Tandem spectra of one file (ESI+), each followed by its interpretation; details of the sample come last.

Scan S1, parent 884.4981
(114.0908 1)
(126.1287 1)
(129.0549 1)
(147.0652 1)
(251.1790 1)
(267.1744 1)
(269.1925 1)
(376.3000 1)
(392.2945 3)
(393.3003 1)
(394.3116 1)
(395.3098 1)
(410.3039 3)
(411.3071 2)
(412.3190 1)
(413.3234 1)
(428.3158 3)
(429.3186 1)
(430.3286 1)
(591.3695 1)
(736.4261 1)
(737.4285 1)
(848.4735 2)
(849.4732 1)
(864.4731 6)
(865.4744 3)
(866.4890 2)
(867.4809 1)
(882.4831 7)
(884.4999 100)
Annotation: Ion C45H74NO16+, likely [M+H]+ of C45H73NO16; structure open. Class: Steroids and steroid derivatives. (p = 0.89). Elutes at 3.0 min.
Assigned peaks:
114.0908 C6H12NO+
126.1287 C8H16N+
129.0549 C6H9O3+
147.0652 C6H11O4+
251.1790 C19H23+
267.1744 C19H23O+
376.3000 C27H38N+
392.2945 C27H38NO+
394.3116 C27H40NO+
410.3039 C27H40NO2+
412.3190 C27H42NO2+
428.3158 C27H42NO3+
591.3695 C30H55O11+
736.4261 C39H62NO12+
848.4735 C45H70NO14+
866.4890 C45H72NO15+
884.4999 precursor
Ranked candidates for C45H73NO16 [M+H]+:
CC1CCC2(NC1)OC1CC3C4CC=C5CC(OC6OC(CO)C(OC7OC(C)C(O)C(O)C7O)C(O)C6OC6OC(C)C(O)C(O)C6O)CCC5(C)C4CC(O)C3(C)C1C2C 0.12
CC1CCC2(NC1)OC1CC3C4CC=C5CC(OC6OC(CO)C(O)C(O)C6OC6OC(C)C(OC7OC(C)C(O)C(O)C7O)C(O)C6O)CCC5(C)C4CC(O)C3(C)C1C2C 0.06
CC1CCC2(NC1)OC1CC3C4CC=C5CC(OC6OC(CO)C(O)C(OC7OC(C)C(O)C(O)C7O)C6OC6OC(C)C(O)C(O)C6O)CCC5(C)C4CC(O)C3(C)C1C2C (in silico) 0.04
none of these 0.78

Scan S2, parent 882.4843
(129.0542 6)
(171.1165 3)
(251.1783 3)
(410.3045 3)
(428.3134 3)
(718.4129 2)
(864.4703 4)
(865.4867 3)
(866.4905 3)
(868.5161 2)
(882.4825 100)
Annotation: Best ion formula, uncertain: C45H72NO16+. (p = 0.72). Elutes at 3.1 min.
Assigned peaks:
129.0542 C6H9O3+
171.1165 C13H15+
251.1783 C19H23+
410.3045 C27H40NO2+
718.4129 C39H60NO11+
864.4703 C45H70NO15+
882.4825 precursor

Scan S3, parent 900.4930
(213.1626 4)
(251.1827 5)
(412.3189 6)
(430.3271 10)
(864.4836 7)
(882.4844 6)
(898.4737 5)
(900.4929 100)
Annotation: Best ion formula, uncertain: C45H74NO17+. Class: Steroids and steroid derivatives. (p = 0.72). Elutes at 3.0 min.
Assigned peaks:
213.1626 C16H21+
412.3189 C27H42NO2+
882.4844 C45H72NO16+
900.4929 precursor
Ranked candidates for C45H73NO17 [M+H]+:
Robeneoside B, CC1CCC2(NC1)OC1CC3C4CC=C5CC(OC6OC(CO)C(O)C(OC7OC(CO)C(O)C(O)C7O)C6OC6OC(C)C(O)C(O)C6O)CCC5(C)C4CC(O)C3(C)C1C2C 0.16
CC1OC(OC2C(CO)OC(OC3CCC4(C)C(=CCC5C4CC(O)C4(C)C5CC5OC6(CCC(CO)CN6)C(C)C54)C3)C(OC3OC(C)C(O)C(O)C3O)C2O)C(O)C(O)C1O 0.05
CC1CNC2(OC3CC4C5CC=C6CC(OC7OC(CO)C(O)C(OC8OC(CO)C(O)C(O)C8O)C7OC7OC(C)C(O)C(O)C7O)CCC6(C)C5CCC4(C)C3C2C)C(O)C1 0.04
CC1CNC2(OC3CC4C5CC=C6CC(OC7OC(CO)C(O)C(OC8OC(CO)C(O)C(O)C8OC8OC(C)C(O)C(O)C8O)C7O)CCC6(C)C5CCC4(C)C3C2C)C(O)C1 0.04
none of these 0.71

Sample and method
Source: Solanum umbelliferum
Acquired on: maXis
Method: maXis QTOF, C18, positive mode
Material: leaf
Title: 3D Nightshade MaXis
